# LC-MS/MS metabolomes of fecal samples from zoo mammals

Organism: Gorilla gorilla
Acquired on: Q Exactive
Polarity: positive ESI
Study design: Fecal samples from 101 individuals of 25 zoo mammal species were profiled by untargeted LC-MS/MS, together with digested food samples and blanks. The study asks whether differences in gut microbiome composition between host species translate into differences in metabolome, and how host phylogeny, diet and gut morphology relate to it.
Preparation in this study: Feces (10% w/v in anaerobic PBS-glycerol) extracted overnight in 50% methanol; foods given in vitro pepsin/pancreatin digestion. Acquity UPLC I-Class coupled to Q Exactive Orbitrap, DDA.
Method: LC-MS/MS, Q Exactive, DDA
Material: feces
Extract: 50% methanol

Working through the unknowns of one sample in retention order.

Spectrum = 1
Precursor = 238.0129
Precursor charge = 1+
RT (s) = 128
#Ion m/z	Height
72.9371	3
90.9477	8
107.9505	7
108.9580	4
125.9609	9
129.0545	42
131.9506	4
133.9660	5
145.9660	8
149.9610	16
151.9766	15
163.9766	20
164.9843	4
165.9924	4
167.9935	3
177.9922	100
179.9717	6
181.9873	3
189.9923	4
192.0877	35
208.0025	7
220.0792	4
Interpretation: Likely inorganic or metal-containing ion. Estimated probability 0.80.

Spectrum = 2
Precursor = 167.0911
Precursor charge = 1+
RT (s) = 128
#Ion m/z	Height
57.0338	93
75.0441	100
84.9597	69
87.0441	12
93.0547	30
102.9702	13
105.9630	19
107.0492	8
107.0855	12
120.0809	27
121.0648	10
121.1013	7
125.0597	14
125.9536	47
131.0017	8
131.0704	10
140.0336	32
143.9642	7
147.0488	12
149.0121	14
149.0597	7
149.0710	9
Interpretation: Low-mass fragments fit 93.0547 C3H9O3+, 75.0441 C3H7O2+. No formula scored well. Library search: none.

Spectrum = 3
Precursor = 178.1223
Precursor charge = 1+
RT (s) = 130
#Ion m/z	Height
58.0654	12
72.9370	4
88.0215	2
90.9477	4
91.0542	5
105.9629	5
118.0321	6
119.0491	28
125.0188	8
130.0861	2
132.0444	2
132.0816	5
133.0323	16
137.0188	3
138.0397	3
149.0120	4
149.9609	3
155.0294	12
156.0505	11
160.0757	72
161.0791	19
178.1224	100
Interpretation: Ion formula probably C11H16NO+. This scan alone may not settle the call.

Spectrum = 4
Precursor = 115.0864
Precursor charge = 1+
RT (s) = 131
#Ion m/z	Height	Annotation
56.0498	3	C3H6N+
58.0654	21	C3H8N+
87.0917	14	C4H11N2+
115.0866	100	C5H11N2O+ precursor
Interpretation: [M+H]+ of C5H10N2O; best candidate, uncertain: 1,3-Dimethyl-2-imidazolidinone, CN1CCN(C)C1=O. Estimated probability 0.68.
Candidates for C5H10N2O [M+H]+, with the chance of each: 1,3-Dimethyl-2-imidazolidinone, CN1CCN(C)C1=O (0.68); 1-methylpiperazin-2-one, CN1CCNCC1=O (0.07); other (0.25)

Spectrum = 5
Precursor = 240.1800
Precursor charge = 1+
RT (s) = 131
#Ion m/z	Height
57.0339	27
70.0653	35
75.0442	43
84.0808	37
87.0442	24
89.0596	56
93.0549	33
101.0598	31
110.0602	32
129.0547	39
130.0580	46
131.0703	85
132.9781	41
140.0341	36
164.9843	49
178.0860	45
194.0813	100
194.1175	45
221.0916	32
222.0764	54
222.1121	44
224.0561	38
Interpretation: Ion formula probably C10H26NO5+. This scan alone may not settle the call.

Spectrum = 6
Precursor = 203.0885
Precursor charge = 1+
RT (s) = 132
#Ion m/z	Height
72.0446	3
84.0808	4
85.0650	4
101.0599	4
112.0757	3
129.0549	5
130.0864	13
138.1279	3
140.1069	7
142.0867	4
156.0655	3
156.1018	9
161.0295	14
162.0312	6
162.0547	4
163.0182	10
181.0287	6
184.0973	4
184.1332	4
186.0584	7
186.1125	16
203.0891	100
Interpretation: Low-mass fragments fit 156.0655 C7H10NO3+, 130.0864 C6H12NO2+, 129.0549 C6H9O3+, 112.0757 C6H10NO+, 84.0808 C5H10N+. Often a marker: 84.0808 (lysine or pipecolate immonium); isomers are possible. No formula scored well. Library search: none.

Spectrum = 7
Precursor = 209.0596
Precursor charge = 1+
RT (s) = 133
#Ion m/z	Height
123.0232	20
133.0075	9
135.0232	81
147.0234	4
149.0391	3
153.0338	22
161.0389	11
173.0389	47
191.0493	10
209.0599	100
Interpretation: Neutral losses: H2O to 191.0493, 2 H2O to 173.0389. Candidate ion formulas, none certain: C14H9O2+, score 0.82. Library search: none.

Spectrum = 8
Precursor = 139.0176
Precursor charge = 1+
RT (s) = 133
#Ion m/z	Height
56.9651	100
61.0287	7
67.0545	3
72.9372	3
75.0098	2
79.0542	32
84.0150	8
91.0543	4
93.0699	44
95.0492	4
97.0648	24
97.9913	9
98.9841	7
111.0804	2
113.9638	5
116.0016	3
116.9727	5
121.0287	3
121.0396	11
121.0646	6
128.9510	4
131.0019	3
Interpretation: Likely calcium adduct ion: CaC4H7N2O+. This scan alone may not settle the call. Estimated probability 0.90.

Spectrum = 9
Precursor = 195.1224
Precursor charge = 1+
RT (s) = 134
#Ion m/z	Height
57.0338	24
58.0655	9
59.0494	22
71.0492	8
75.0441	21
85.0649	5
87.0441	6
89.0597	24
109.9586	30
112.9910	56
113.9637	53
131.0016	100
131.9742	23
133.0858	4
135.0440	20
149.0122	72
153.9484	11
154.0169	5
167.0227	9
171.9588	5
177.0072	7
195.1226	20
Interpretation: Ion formula probably C8H19O5+. Much of the strong signal is not assigned to this ion.

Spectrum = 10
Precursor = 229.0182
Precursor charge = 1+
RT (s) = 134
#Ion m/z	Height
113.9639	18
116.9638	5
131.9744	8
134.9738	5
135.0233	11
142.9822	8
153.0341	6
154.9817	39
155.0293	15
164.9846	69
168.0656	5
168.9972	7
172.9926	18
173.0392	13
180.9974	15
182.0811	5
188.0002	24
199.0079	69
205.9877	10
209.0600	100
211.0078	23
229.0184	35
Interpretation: Likely iron adduct ion: FeC5H17O4S+. This scan alone may not settle the call. Estimated probability 0.87.

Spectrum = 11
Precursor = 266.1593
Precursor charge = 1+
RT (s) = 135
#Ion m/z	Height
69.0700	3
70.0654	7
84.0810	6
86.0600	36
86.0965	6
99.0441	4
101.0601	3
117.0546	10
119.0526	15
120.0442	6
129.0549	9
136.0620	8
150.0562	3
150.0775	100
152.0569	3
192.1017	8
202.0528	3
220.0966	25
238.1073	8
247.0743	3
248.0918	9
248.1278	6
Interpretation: Low-mass fragments fit 150.0775 C6H8N5+, 117.0546 C5H9O3+, 86.0965 C5H12N+, 86.0600 C4H8NO+, 84.0810 C5H10N+, 70.0654 C4H8N+. No formula scored well. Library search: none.

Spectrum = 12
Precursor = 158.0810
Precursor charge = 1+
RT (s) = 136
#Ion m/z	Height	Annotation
56.9651	4
58.0655	4	C3H8N+
70.0653	1	C4H8N+
83.0857	2	C6H11+
84.0444	4	C4H6NO+
85.0285	2	C4H5O2+
95.0856	2
97.0078	2
98.0599	3	C5H8NO+
106.9918	3
112.0757	30	C6H10NO+
112.1118	2
115.9641	1
117.9595	1
125.0026	6
126.0439	2
135.0232	7
135.0324	1
139.0392	1
140.0706	9	C7H10NO2+
149.0119	2
158.0813	100	C7H12NO3+ precursor
Interpretation: Likely formula C7H11NO3 ([M+H]+, ion C7H12NO3+). This scan alone may not settle the call. Estimated probability 0.81.

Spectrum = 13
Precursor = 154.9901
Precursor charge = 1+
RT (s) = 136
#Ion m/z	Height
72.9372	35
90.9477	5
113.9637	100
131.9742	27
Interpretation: Likely inorganic or metal-containing ion. Estimated probability 0.80.

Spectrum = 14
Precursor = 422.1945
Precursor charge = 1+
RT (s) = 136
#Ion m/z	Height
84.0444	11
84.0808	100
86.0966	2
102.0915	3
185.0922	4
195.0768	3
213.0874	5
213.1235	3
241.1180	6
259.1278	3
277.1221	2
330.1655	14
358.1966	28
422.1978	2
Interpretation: Low-mass fragments fit 84.0808 C5H10N+, 84.0444 C4H6NO+. Often a marker: 84.0808 (lysine or pipecolate immonium); isomers are possible. Candidate ion formulas, none certain: C17H32N3O7S+, score 0.20. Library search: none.

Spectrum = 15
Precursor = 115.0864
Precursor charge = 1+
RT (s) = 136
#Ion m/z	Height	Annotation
56.0498	3	C3H6N+
58.0654	22	C3H8N+
87.0917	14	C4H11N2+
115.0865	100	C5H11N2O+ precursor
Interpretation: [M+H]+ of C5H10N2O; best candidate, uncertain: 1,3-Dimethyl-2-imidazolidinone, CN1CCN(C)C1=O. Estimated probability 0.68.
Candidates for C5H10N2O [M+H]+, with the chance of each: 1,3-Dimethyl-2-imidazolidinone, CN1CCN(C)C1=O (0.68); 1-methylpiperazin-2-one, CN1CCNCC1=O (0.07); other (0.25)

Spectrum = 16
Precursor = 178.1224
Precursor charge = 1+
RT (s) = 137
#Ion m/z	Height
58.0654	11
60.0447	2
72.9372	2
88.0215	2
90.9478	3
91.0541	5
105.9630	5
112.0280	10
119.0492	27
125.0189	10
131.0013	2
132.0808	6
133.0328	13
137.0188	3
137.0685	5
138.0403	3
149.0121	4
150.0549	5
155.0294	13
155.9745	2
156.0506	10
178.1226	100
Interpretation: Ion formula probably C11H16NO+.

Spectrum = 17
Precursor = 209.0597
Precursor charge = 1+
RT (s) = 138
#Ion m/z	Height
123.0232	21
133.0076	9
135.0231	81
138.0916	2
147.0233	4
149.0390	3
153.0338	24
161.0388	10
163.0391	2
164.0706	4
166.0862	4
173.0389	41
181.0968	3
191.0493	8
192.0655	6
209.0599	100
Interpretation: Likely calcium adduct ion: CaC8H13N2O2+. This scan alone may not settle the call. Estimated probability 0.77.

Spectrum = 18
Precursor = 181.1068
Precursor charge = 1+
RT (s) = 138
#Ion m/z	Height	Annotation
56.9651	21
57.0338	64	C3H5O+
59.0494	53	C3H7O+
71.0492	90	C4H7O+
75.0441	41	C3H7O2+
87.0439	11	C4H7O2+
89.0597	100	C4H9O2+
97.9912	16
107.0704	9	C4H11O3+
111.9686	10
116.9721	12
131.0703	11	C6H11O3+
134.0964	82
135.0321	14
135.0999	20
139.9240	30
140.0412	8
145.0075	17
157.9346	14
158.0476	14
163.0182	57
164.0338	12
Interpretation: Likely formula C7H16O5 ([M+H]+, ion C7H17O5+). This scan alone may not settle the call. Estimated probability 0.93.
Candidates for C7H16O5 [M+H]+, with the chance of each: 3-(2-hydroxy-3-methoxypropoxy)propane-1,2-diol, COCC(O)COCC(O)CO (0.14); 3-[(2S)-3-hydroxy-2-methoxypropoxy]propane-1,2-diol, COC(CO)COCC(O)CO (0.11); COCC(CO)OC(CO)CO (in silico) (0.04); 2-(2-hydroxy-3-methoxypropoxy)propane-1,3-diol, COCC(O)COC(CO)CO (0.04); other (0.67)

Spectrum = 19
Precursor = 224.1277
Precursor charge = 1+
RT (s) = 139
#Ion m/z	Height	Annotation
58.0655	13	C3H8N+
60.0810	8	C3H10N+
79.0541	5	C6H7+
93.0699	17	C7H9+
113.9637	13
121.0649	19	C8H9O+
131.9744	6
132.0807	17	C9H10N+
141.9211	8
141.9585	18
149.0123	14
150.0918	6	C9H12NO+
155.9749	8
159.9690	18
164.9846	7
165.0547	46	C9H9O3+
178.0504	6
178.0862	65	C10H12NO2+
180.0293	5
182.9507	21
196.0969	6	C10H14NO3+
224.1279	100	C12H18NO3+ precursor
Interpretation: Ion formula probably C12H18NO3+. This scan alone may not settle the call. Estimated probability 0.77.

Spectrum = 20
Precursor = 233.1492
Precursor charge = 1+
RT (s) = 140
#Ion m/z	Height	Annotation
56.0498	7	C3H6N+
58.0654	5	C3H8N+
74.0600	100	C3H8NO+
84.0444	3
86.0599	2
86.0964	21	C5H12N+
101.0709	5	C4H9N2O+
132.1019	37	C6H14NO2+
143.1179	2
148.9897	3
151.9766	5
164.9846	8
169.1336	4
177.0333	4
186.1124	8	C9H16NO3+
187.0868	4
187.1158	2
187.1440	28	C9H19N2O2+
192.9792	6
215.0489	3
215.1388	5	C10H19N2O3+
233.1495	7	C10H21N2O4+ precursor
Interpretation: Likely formula C10H20N2O4 ([M+H]+, ion C10H21N2O4+). Estimated probability 0.96.
Candidates for C10H20N2O4 [M+H]+, with the chance of each: Threonylleucine, CC(C)CC(NC(=O)C(N)C(C)O)C(=O)O (0.30); Thr-Ile, CCC(C)C(NC(=O)C(N)C(C)O)C(=O)O (0.10); other (0.60)

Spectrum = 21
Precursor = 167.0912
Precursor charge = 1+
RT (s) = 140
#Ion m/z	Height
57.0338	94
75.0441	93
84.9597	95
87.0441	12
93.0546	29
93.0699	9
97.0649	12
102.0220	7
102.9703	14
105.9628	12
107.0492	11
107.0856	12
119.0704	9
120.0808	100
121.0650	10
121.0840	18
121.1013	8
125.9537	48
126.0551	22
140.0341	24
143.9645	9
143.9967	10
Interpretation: Low-mass fragments fit 119.0704 C5H11O3+, 93.0546 C3H9O3+, 75.0441 C3H7O2+. No formula scored well. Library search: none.

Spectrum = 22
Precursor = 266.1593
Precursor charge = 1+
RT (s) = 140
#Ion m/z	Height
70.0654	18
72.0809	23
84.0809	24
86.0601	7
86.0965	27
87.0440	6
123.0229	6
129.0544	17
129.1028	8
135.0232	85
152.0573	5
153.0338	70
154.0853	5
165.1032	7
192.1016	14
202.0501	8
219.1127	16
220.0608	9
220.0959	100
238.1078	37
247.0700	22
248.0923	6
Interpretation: Neutral losses: C6H12O6 to 86.0965. Low-mass fragments fit 129.1028 C6H13N2O+, 87.0440 C4H7O2+, 86.0965 C5H12N+, 86.0601 C4H8NO+, 84.0809 C5H10N+, 72.0809 C4H10N+, 70.0654 C4H8N+. Often a marker: 86.0965 (leucine or isoleucine immonium), 84.0809 (lysine or pipecolate immonium), 70.0654 (proline immonium); isomers are possible. No formula scored well. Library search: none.
